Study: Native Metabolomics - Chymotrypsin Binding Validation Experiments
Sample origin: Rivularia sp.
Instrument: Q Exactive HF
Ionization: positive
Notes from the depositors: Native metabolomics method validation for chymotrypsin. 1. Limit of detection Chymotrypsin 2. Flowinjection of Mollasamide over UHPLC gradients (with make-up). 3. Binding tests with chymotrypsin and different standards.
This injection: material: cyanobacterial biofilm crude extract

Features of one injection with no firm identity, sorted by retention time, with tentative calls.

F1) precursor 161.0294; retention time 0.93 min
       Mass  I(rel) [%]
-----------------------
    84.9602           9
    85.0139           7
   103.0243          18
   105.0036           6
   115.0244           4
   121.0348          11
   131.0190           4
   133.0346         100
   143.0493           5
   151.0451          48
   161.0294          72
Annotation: Probably not a sample metabolite as such: magnesium adduct ion, MgC4H9O5+. Confidence 0.94.

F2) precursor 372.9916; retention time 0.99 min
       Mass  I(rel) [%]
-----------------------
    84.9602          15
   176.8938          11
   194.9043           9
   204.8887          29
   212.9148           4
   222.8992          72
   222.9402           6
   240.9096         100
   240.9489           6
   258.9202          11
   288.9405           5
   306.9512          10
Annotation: Likely inorganic or metal-containing ion. Confidence 0.80.

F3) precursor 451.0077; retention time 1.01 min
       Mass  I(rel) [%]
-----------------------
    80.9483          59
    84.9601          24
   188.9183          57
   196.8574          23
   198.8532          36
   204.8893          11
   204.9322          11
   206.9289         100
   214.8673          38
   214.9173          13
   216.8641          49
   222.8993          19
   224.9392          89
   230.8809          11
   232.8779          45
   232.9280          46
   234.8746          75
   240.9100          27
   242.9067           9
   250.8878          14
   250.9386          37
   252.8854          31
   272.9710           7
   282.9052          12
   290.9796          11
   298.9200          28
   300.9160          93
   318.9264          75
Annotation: Likely inorganic or metal-containing ion. Confidence 0.65.

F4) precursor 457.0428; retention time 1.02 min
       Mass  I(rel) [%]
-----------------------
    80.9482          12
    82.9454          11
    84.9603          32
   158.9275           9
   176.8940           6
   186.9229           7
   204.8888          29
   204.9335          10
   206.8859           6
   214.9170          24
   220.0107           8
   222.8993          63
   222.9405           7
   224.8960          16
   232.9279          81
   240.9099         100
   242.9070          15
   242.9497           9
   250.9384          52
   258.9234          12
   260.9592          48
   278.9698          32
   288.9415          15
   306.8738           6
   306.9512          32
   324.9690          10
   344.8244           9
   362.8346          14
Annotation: Likely inorganic or metal-containing ion. Confidence 0.65.

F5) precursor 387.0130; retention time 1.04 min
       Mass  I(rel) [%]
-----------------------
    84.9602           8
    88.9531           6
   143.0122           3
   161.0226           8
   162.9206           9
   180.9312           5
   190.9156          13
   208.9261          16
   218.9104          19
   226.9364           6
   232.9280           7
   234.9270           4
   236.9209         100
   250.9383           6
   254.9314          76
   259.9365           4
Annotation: Likely inorganic or metal-containing ion. Confidence 0.80.

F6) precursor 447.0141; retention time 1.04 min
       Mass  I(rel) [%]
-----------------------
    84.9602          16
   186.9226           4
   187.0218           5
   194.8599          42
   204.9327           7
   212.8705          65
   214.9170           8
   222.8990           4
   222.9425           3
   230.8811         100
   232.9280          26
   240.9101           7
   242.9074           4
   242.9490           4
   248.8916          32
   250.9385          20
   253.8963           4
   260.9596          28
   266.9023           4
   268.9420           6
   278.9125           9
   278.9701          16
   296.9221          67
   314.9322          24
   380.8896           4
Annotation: Likely inorganic or metal-containing ion. Confidence 0.65.

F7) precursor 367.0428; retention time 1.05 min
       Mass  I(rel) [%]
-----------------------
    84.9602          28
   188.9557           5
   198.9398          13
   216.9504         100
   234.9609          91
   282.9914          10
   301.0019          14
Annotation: Likely inorganic or metal-containing ion. Confidence 0.80.

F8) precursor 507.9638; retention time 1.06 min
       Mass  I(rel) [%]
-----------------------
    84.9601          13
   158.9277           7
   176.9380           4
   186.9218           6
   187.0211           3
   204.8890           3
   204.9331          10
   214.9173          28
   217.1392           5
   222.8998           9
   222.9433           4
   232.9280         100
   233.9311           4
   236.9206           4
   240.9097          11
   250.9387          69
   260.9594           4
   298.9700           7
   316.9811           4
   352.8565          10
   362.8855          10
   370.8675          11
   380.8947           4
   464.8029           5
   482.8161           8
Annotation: Likely inorganic or metal-containing ion. Confidence 0.65.

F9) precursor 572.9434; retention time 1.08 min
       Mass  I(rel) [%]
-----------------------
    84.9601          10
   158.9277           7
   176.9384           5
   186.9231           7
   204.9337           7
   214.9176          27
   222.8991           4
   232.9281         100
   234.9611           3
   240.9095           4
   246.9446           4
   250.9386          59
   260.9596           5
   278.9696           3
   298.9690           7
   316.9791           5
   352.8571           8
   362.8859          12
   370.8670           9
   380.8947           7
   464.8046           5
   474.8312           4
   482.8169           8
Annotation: Likely inorganic or metal-containing ion. Confidence 0.65.

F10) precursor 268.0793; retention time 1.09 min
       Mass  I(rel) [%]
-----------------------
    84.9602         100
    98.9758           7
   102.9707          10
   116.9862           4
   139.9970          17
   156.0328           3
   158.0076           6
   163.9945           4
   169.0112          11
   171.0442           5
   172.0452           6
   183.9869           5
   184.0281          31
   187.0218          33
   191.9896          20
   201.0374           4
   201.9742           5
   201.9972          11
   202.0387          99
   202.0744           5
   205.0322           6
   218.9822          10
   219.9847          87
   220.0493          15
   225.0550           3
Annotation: Probably not a sample metabolite as such: calcium adduct ion, CaC10H18N3OS+. Confidence 0.60.

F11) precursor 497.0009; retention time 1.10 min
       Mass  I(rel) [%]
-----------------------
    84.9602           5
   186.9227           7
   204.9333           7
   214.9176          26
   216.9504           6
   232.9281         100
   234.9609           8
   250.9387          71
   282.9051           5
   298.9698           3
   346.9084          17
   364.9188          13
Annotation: Likely inorganic or metal-containing ion. Confidence 0.80.

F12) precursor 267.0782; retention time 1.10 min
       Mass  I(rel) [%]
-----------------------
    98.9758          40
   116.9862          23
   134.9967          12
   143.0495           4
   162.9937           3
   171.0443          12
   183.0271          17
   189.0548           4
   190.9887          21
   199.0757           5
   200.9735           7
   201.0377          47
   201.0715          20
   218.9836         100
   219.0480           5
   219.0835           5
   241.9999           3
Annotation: Probably not a sample metabolite as such: calcium adduct ion, CaC11H17NO4+. Confidence 0.61.

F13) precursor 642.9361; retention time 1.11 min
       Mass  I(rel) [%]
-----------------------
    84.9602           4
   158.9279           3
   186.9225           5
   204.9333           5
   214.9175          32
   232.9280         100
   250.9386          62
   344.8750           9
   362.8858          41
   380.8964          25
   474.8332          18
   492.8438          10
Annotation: Likely inorganic or metal-containing ion. Confidence 0.80.

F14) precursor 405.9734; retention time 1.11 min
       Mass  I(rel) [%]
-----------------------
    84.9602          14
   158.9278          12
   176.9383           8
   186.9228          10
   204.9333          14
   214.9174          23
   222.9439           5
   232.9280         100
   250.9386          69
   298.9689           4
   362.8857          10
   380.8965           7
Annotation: Likely inorganic or metal-containing ion. Confidence 0.80.

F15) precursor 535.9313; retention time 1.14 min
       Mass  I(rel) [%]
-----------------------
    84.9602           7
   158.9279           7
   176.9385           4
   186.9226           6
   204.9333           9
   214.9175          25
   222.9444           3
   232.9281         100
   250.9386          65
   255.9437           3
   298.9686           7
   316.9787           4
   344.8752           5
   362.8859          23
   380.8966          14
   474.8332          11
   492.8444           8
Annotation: Likely inorganic or metal-containing ion. Confidence 0.80.

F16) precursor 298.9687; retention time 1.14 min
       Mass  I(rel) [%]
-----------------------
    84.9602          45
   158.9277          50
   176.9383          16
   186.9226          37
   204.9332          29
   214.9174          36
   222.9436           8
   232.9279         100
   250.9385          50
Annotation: Likely inorganic or metal-containing ion. Confidence 0.80.

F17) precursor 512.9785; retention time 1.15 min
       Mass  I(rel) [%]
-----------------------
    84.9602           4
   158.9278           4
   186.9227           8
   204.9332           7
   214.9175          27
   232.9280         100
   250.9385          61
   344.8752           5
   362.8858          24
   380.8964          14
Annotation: Likely inorganic or metal-containing ion. Confidence 0.80.

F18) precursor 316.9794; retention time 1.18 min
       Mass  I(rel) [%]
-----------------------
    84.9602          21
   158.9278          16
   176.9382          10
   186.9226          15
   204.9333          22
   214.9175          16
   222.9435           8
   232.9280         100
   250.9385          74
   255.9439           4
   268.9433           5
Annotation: Likely inorganic or metal-containing ion. Confidence 0.80.

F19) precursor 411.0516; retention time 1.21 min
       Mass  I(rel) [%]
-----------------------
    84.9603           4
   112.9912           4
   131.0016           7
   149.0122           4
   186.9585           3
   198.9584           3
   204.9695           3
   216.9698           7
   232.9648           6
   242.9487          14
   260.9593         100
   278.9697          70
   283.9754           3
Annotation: Likely inorganic or metal-containing ion. Confidence 0.80.
